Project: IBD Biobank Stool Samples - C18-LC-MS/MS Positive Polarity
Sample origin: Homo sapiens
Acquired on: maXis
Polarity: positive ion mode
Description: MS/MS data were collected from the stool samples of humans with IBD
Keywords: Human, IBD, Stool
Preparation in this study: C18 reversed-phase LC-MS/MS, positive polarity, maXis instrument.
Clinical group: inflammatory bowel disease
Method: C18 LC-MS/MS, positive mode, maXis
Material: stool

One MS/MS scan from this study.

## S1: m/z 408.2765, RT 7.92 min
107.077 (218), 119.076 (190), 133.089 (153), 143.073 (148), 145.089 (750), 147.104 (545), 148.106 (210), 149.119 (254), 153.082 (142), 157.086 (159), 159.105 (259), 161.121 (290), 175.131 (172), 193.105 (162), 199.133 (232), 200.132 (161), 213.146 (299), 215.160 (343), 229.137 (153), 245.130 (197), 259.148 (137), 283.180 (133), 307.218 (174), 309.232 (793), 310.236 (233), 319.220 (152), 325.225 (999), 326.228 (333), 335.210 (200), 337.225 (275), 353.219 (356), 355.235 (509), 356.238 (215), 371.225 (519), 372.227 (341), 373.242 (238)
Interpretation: By mass alone: 157.086 C8H13O3+.
